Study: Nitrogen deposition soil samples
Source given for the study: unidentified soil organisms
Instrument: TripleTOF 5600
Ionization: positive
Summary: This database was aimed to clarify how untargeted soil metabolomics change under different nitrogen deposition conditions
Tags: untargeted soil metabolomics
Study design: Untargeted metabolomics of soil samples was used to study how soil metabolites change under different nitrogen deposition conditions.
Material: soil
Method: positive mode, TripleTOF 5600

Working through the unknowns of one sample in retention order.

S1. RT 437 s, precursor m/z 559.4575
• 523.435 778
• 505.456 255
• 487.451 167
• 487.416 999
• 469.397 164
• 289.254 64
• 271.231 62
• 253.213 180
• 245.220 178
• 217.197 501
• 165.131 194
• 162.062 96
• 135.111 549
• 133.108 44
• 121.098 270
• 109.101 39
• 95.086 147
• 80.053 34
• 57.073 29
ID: Ion formula probably C32H63O7+. A better scan would help confirm this.

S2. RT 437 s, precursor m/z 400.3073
• 383.307 51
• 383.282 85 <C22H39O5+>
• 383.267 153
• 336.180 96
• 271.154 999 <C14H23O5+ (piece *c1ccc(OCCOCCOCCOCCO)cc1)>
• 233.207 53
• 209.126 76
• 165.097 45
• 165.086 101
• 133.085 70
• 121.065 534 <C8H9O+>
• 102.134 70
• 89.060 245
• 73.029 15
• 57.073 118
• 45.036 70
ID: [M+NH4]+ of C22H38O5, probably Triton X-45(n=4), CC(C)(C)CC(C)(C)c1ccc(OCCOCCOCCOCCO)cc1. Class: Benzene and substituted derivatives. (p = 0.76).
Possible structures for C22H38O5 [M+NH4]+ (probability): Triton X-45(n=4), CC(C)(C)CC(C)(C)c1ccc(OCCOCCOCCOCCO)cc1, p=76% | none of these, p=24%

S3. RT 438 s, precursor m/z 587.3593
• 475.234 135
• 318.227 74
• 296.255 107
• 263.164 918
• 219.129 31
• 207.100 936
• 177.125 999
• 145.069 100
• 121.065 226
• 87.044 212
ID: Composition C34H51O8+; not identified further. A better scan would help confirm this.

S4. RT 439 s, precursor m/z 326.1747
• 326.173 999 <precursor>
• 310.150 269
• 296.129 329 <C18H18NO3+>
• 282.127 37
• 107.085 34 <C8H11+>
• 98.985 16
• 82.073 10
• 69.070 18 <C5H9+>
• 67.055 40 <C5H7+>
ID: Ion formula probably C20H24NO3+. (p = 0.57)

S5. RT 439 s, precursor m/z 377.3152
• 109.098 34
• 80.051 999 <C5H6N+>
ID: Ion formula probably C21H42N2NaO2+. This ion alone may not settle the call. (p = 0.80)

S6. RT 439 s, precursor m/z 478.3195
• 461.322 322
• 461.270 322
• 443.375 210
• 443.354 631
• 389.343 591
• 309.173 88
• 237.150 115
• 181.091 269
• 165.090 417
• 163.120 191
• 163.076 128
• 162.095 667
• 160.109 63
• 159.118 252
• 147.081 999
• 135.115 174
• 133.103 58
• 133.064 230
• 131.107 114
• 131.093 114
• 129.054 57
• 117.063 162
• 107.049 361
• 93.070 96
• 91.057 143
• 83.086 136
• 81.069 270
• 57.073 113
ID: By mass alone: 159.118 C12H15+, 93.070 C7H9+, 83.086 C6H11+.

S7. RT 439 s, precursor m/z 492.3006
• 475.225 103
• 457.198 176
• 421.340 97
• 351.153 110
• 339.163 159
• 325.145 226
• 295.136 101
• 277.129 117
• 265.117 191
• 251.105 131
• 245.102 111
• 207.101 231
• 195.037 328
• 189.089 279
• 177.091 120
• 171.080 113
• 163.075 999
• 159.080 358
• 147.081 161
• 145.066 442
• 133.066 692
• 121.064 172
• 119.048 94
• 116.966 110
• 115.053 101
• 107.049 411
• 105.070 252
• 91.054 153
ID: By mass alone: 105.070 C8H9+, 91.054 C7H7+.

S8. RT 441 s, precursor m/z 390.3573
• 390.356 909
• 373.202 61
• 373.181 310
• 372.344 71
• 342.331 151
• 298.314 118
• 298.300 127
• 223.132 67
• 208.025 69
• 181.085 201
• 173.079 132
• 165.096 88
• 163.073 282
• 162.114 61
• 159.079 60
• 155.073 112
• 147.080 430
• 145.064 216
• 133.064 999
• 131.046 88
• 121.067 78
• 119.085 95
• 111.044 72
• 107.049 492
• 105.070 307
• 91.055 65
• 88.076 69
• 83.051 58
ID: Ion formula probably C22H48NO4+.
